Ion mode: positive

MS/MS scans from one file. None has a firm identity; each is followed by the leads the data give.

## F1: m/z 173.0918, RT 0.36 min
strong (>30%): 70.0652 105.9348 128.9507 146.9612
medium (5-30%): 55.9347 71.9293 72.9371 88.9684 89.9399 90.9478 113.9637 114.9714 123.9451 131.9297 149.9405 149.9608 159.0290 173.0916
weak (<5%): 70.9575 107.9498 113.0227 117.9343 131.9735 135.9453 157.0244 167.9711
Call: Tentative composition C7H13N2O3+. Much of the strong signal is not assigned to this ion.

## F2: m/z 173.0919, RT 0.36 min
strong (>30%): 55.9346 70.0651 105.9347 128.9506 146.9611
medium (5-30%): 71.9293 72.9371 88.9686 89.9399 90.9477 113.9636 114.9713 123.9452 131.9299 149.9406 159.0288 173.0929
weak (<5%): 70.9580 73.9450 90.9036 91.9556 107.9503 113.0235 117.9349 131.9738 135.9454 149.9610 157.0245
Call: Tentative composition C7H13N2O3+. Much of the strong signal is not assigned to this ion.

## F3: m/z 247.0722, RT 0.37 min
strong (>30%): 113.0344 [C4H5N2O2+ loss of C5H7FO3]
medium (5-30%): 216.2464
Call: Tentatively 2'-Deoxy-2'-fluoro-L-uridine, O=c1ccn(C2OC(CO)C(O)C2F)c(=O)[nH]1 or a related isomer (C9H11FN2O5, [M+H]+). Class: Pyrimidine nucleosides. A better scan would help confirm this. (p = 0.54).
Structure candidates for C9H11FN2O5 [M+H]+, most likely first: 2'-Deoxy-2'-fluoro-L-uridine, O=c1ccn(C2OC(CO)C(O)C2F)c(=O)[nH]1 (0.24) | O=c1ccn(C2OCC(O)C(O)C2F)c(=O)[nH]1 (0.05) | none of these (0.71)

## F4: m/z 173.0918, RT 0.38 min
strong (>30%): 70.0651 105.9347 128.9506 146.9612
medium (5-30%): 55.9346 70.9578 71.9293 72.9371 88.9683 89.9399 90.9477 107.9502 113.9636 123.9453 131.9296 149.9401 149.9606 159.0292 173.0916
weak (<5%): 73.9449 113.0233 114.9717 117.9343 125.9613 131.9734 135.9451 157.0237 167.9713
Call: Tentative composition C7H13N2O3+. Much of the strong signal is not assigned to this ion.

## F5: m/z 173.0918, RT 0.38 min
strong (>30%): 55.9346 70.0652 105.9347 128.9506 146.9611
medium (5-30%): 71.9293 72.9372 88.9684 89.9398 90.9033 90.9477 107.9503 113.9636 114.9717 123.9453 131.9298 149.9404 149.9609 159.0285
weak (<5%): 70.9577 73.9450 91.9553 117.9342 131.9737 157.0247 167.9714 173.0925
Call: Tentative composition C7H13N2O3+. Much of the strong signal is not assigned to this ion.

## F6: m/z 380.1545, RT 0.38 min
strong (>30%): 62.0114 79.0537 [C6H7+] 81.0699 [C6H9+] 85.0284 [C4H5O2+] 97.0286 [C5H5O2+] 119.0486 [C8H7O+] 123.0442 [C7H7O2+] 165.0548 [C9H9O3+] 175.9753 220.0645
Call: Tentatively catalpol, OCC1OC(OC2OC=CC3C(O)C4OC4(CO)C23)C(O)C(O)C1O or a related isomer (C15H22O10, [M+NH4]+). A better scan would help confirm this. (p = 0.53).
Structure candidates for C15H22O10 [M+NH4]+, most likely first: catalpol, OCC1OC(OC2OC=CC3C(O)C4OC4(CO)C23)C(O)C(O)C1O (0.53) | Antirrhinoside, CC12OC1C(O)C1(O)C=COC(OC3OC(CO)C(O)C(O)C3O)C12 (0.11) | Monomelittoside, OCC1=CC(O)C2(O)C=COC(OC3OC(CO)C(O)C(O)C3O)C12 (0.05) | OCC1OC(OCC23OC2C(O)C2C=COC(O)C23)C(O)C(O)C1O (in silico) (0.03) | none of these (0.28)

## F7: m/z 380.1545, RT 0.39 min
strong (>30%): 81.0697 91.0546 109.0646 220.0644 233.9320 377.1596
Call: Composition C15H26NO10+; not identified further. A better scan would help confirm this.

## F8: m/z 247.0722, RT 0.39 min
strong (>30%): 113.0345 [C4H5N2O2+ loss of C5H7FO3]
medium (5-30%): 216.2496
weak (<5%): 62.0893 110.8771 117.0344 124.0872 218.1129
Call: Tentatively 2'-Deoxy-2'-fluoro-L-uridine, O=c1ccn(C2OC(CO)C(O)C2F)c(=O)[nH]1 or a related isomer (C9H11FN2O5, [M+H]+). Class: Pyrimidine nucleosides. A better scan would help confirm this. (p = 0.54).
Structure candidates for C9H11FN2O5 [M+H]+, most likely first: 2'-Deoxy-2'-fluoro-L-uridine, O=c1ccn(C2OC(CO)C(O)C2F)c(=O)[nH]1 (0.24) | O=c1ccn(C2OCC(O)C(O)C2F)c(=O)[nH]1 (0.05) | none of these (0.71)

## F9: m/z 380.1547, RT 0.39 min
strong (>30%): 85.0282 [C4H5O2+] 109.0648 [C7H9O+] 123.0444 [C7H7O2+] 165.0546 [C9H9O3+] 220.0723 [C12H12O4+•]
Call: Tentatively catalpol, OCC1OC(OC2OC=CC3C(O)C4OC4(CO)C23)C(O)C(O)C1O or a related isomer (C15H22O10, [M+NH4]+). A better scan would help confirm this. (p = 0.53).
Structure candidates for C15H22O10 [M+NH4]+, most likely first: catalpol, OCC1OC(OC2OC=CC3C(O)C4OC4(CO)C23)C(O)C(O)C1O (0.53) | Antirrhinoside, CC12OC1C(O)C1(O)C=COC(OC3OC(CO)C(O)C(O)C3O)C12 (0.11) | Monomelittoside, OCC1=CC(O)C2(O)C=COC(OC3OC(CO)C(O)C(O)C3O)C12 (0.05) | OCC1OC(OCC23OC2C(O)C2C=COC(O)C23)C(O)C(O)C1O (in silico) (0.03) | none of these (0.28)

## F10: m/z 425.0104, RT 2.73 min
strong (>30%): 167.0130 245.9313 [C8H6BrClNO+ loss of C6H13NO5]
medium (5-30%): 61.0286 [C2H5O2+] 73.0284 [C3H5O2+] 85.0284 [C4H5O2+] 91.0390 [C3H7O3+] 97.0285 [C5H5O2+]
weak (<5%): 127.0385 145.0494 335.9411
Call: Tentatively X-Gal, OCC1OC(Oc2c[nH]c3ccc(Br)c(Cl)c23)C(O)C(O)C1O or a related isomer (C14H15BrClNO6, [M+NH4]+). Class: Organooxygen compounds. (p = 0.68).
Structure candidates for C14H15BrClNO6 [M+NH4]+, most likely first: X-Gal, OCC1OC(Oc2c[nH]c3ccc(Br)c(Cl)c23)C(O)C(O)C1O (0.68) | OCC1OC(Oc2c[nH]c3cc(Cl)c(Br)cc23)C(O)C(O)C1O (0.07) | OCC1OC(Oc2ccc3[nH]cc(Br)c3c2Cl)C(O)C(O)C1O (0.05) | OCC1OC(Oc2c(Br)[nH]c3cc(Cl)ccc23)C(O)C(O)C1O (0.04) | none of these (0.16)

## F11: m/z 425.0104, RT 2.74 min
strong (>30%): 245.9313 [C8H6BrClNO+ loss of C6H13NO5]
medium (5-30%): 85.0284 [C4H5O2+] 91.0389 [C3H7O3+] 167.0131
weak (<5%): 61.0286 97.0284 127.0388 145.0495 335.9419
Call: Tentatively X-Gal, OCC1OC(Oc2c[nH]c3ccc(Br)c(Cl)c23)C(O)C(O)C1O or a related isomer (C14H15BrClNO6, [M+NH4]+). Class: Organooxygen compounds. (p = 0.68).
Structure candidates for C14H15BrClNO6 [M+NH4]+, most likely first: X-Gal, OCC1OC(Oc2c[nH]c3ccc(Br)c(Cl)c23)C(O)C(O)C1O (0.68) | OCC1OC(Oc2c[nH]c3cc(Cl)c(Br)cc23)C(O)C(O)C1O (0.07) | OCC1OC(Oc2ccc3[nH]cc(Br)c3c2Cl)C(O)C(O)C1O (0.05) | OCC1OC(Oc2c(Br)[nH]c3cc(Cl)ccc23)C(O)C(O)C1O (0.04) | none of these (0.16)

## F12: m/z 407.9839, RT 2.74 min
strong (>30%): 61.0285 [C2H5O2+] 85.0284 [C4H5O2+] 91.0390 [C3H7O3+] 97.0287 [C5H5O2+] 167.0128 245.9311 [C8H6BrClNO+ loss of C6H10O5]
medium (5-30%): 196.8904 220.0895 257.9305 335.9418 [C14H8BrClNO2+ loss of H8O4]
Call: Tentatively X-Gal, OCC1OC(Oc2c[nH]c3ccc(Br)c(Cl)c23)C(O)C(O)C1O or a related isomer (C14H15BrClNO6, [M+H]+). Class: Organooxygen compounds. (p = 0.61).
Structure candidates for C14H15BrClNO6 [M+H]+, most likely first: X-Gal, OCC1OC(Oc2c[nH]c3ccc(Br)c(Cl)c23)C(O)C(O)C1O (0.47) | OCC1OC(Oc2c[nH]c3cc(Cl)c(Br)cc23)C(O)C(O)C1O (0.15) | OCC1OC(Oc2ccc3[nH]cc(Br)c3c2Cl)C(O)C(O)C1O (0.06) | OC1C(O)C(O)C(Oc2c[nH]c3ccc(Br)c(Cl)c23)C(O)C1O (0.05) | OCC1OC(Oc2c(Br)[nH]c3cccc(Cl)c23)C(O)C(O)C1O (0.05) | none of these (0.22)

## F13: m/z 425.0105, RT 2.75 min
strong (>30%): 167.0130
medium (5-30%): 61.0286 [C2H5O2+] 85.0283 [C4H5O2+] 245.9315 [C8H6BrClNO+ loss of C6H13NO5]
weak (<5%): 73.0284 91.0391 97.0285 [C5H5O2+]
Call: Tentatively X-Gal, OCC1OC(Oc2c[nH]c3ccc(Br)c(Cl)c23)C(O)C(O)C1O or a related isomer (C14H15BrClNO6, [M+NH4]+). Class: Organooxygen compounds. (p = 0.68).
Structure candidates for C14H15BrClNO6 [M+NH4]+, most likely first: X-Gal, OCC1OC(Oc2c[nH]c3ccc(Br)c(Cl)c23)C(O)C(O)C1O (0.68) | OCC1OC(Oc2c[nH]c3cc(Cl)c(Br)cc23)C(O)C(O)C1O (0.08) | OCC1OC(Oc2ccc3[nH]cc(Br)c3c2Cl)C(O)C(O)C1O (0.04) | OCC1OC(Oc2c(Br)n(Cl)c3ccccc23)C(O)C(O)C1O (0.04) | OCC1OC(Oc2c(Br)[nH]c3cccc(Cl)c23)C(O)C(O)C1O (0.04) | none of these (0.12)

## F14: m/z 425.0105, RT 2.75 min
strong (>30%): 245.9313 [C8H6BrClNO+ loss of C6H13NO5]
medium (5-30%): 85.0283 [C4H5O2+] 91.0390 [C3H7O3+] 167.0131
weak (<5%): 61.0285 [C2H5O2+] 97.0284 [C5H5O2+] 215.8313
Call: Tentatively X-Gal, OCC1OC(Oc2c[nH]c3ccc(Br)c(Cl)c23)C(O)C(O)C1O or a related isomer (C14H15BrClNO6, [M+NH4]+). Class: Organooxygen compounds. (p = 0.68).
Structure candidates for C14H15BrClNO6 [M+NH4]+, most likely first: X-Gal, OCC1OC(Oc2c[nH]c3ccc(Br)c(Cl)c23)C(O)C(O)C1O (0.68) | OCC1OC(Oc2c[nH]c3cc(Cl)c(Br)cc23)C(O)C(O)C1O (0.07) | OCC1OC(Oc2ccc3[nH]cc(Br)c3c2Cl)C(O)C(O)C1O (0.05) | OCC1OC(Oc2c(Br)[nH]c3cc(Cl)ccc23)C(O)C(O)C1O (0.04) | none of these (0.16)

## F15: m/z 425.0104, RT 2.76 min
strong (>30%): 167.0131 245.9313 [C8H6BrClNO+ loss of C6H13NO5]
medium (5-30%): 61.0285 [C2H5O2+] 85.0285 [C4H5O2+] 91.0389 [C3H7O3+] 97.0283 [C5H5O2+]
weak (<5%): 73.0284 220.0757
Call: Tentatively X-Gal, OCC1OC(Oc2c[nH]c3ccc(Br)c(Cl)c23)C(O)C(O)C1O or a related isomer (C14H15BrClNO6, [M+NH4]+). Class: Organooxygen compounds. (p = 0.68).
Structure candidates for C14H15BrClNO6 [M+NH4]+, most likely first: X-Gal, OCC1OC(Oc2c[nH]c3ccc(Br)c(Cl)c23)C(O)C(O)C1O (0.68) | OCC1OC(Oc2c[nH]c3cc(Cl)c(Br)cc23)C(O)C(O)C1O (0.07) | OCC1OC(Oc2ccc3[nH]cc(Br)c3c2Cl)C(O)C(O)C1O (0.05) | OCC1OC(Oc2c(Br)[nH]c3cc(Cl)ccc23)C(O)C(O)C1O (0.04) | none of these (0.16)

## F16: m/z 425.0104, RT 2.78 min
strong (>30%): 245.9314 [C8H6BrClNO+ loss of C6H13NO5]
medium (5-30%): 61.0285 [C2H5O2+] 85.0283 [C4H5O2+] 91.0390 [C3H7O3+] 167.0131 215.8207
Call: Tentatively X-Gal, OCC1OC(Oc2c[nH]c3ccc(Br)c(Cl)c23)C(O)C(O)C1O or a related isomer (C14H15BrClNO6, [M+NH4]+). Class: Organooxygen compounds. (p = 0.67).
Structure candidates for C14H15BrClNO6 [M+NH4]+, most likely first: X-Gal, OCC1OC(Oc2c[nH]c3ccc(Br)c(Cl)c23)C(O)C(O)C1O (0.67) | OCC1OC(Oc2c[nH]c3cc(Cl)c(Br)cc23)C(O)C(O)C1O (0.07) | OCC1OC(Oc2ccc3[nH]cc(Br)c3c2Cl)C(O)C(O)C1O (0.05) | OCC1OC(Oc2c(Br)[nH]c3cc(Cl)ccc23)C(O)C(O)C1O (0.04) | none of these (0.17)

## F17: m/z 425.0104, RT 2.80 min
strong (>30%): 167.0131
medium (5-30%): 61.0286 [C2H5O2+] 85.0284 [C4H5O2+]
weak (<5%): 73.0282 97.0281 220.0880
Call: Tentatively X-Gal, OCC1OC(Oc2c[nH]c3ccc(Br)c(Cl)c23)C(O)C(O)C1O or a related isomer (C14H15BrClNO6, [M+NH4]+). Class: Organooxygen compounds. (p = 0.68).
Structure candidates for C14H15BrClNO6 [M+NH4]+, most likely first: X-Gal, OCC1OC(Oc2c[nH]c3ccc(Br)c(Cl)c23)C(O)C(O)C1O (0.68) | OCC1OC(Oc2c[nH]c3cc(Cl)c(Br)cc23)C(O)C(O)C1O (0.08) | OCC1OC(Oc2ccc3[nH]cc(Br)c3c2Cl)C(O)C(O)C1O (0.04) | OCC1OC(Oc2c(Br)n(Cl)c3ccccc23)C(O)C(O)C1O (0.04) | OCC1OC(Oc2c(Br)[nH]c3cccc(Cl)c23)C(O)C(O)C1O (0.04) | none of these (0.12)

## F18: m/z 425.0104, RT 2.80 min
strong (>30%): 167.0132 245.9313 [C8H6BrClNO+ loss of C6H13NO5]
medium (5-30%): 61.0287 [C2H5O2+] 85.0283 [C4H5O2+] 91.0386 [C3H7O3+] 97.0287 [C5H5O2+] 220.0919
Call: Tentatively X-Gal, OCC1OC(Oc2c[nH]c3ccc(Br)c(Cl)c23)C(O)C(O)C1O or a related isomer (C14H15BrClNO6, [M+NH4]+). Class: Organooxygen compounds. (p = 0.68).
Structure candidates for C14H15BrClNO6 [M+NH4]+, most likely first: X-Gal, OCC1OC(Oc2c[nH]c3ccc(Br)c(Cl)c23)C(O)C(O)C1O (0.68) | OCC1OC(Oc2c[nH]c3cc(Cl)c(Br)cc23)C(O)C(O)C1O (0.07) | OCC1OC(Oc2ccc3[nH]cc(Br)c3c2Cl)C(O)C(O)C1O (0.05) | OCC1OC(Oc2c(Br)[nH]c3cc(Cl)ccc23)C(O)C(O)C1O (0.04) | none of these (0.16)

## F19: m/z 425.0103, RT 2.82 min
strong (>30%): 167.0133
medium (5-30%): 61.0285 [C2H5O2+] 85.0283 [C4H5O2+] 119.0548 220.0921
weak (<5%): 62.0628
Call: Tentatively X-Gal, OCC1OC(Oc2c[nH]c3ccc(Br)c(Cl)c23)C(O)C(O)C1O or a related isomer (C14H15BrClNO6, [M+NH4]+). Class: Organooxygen compounds. (p = 0.67).
Structure candidates for C14H15BrClNO6 [M+NH4]+, most likely first: X-Gal, OCC1OC(Oc2c[nH]c3ccc(Br)c(Cl)c23)C(O)C(O)C1O (0.67) | OCC1OC(Oc2c[nH]c3cc(Cl)c(Br)cc23)C(O)C(O)C1O (0.08) | OCC1OC(Oc2ccc3[nH]cc(Br)c3c2Cl)C(O)C(O)C1O (0.04) | OCC1OC(Oc2c(Br)n(Cl)c3ccccc23)C(O)C(O)C1O (0.04) | OCC1OC(Oc2c(Br)[nH]c3cccc(Cl)c23)C(O)C(O)C1O (0.04) | none of these (0.13)
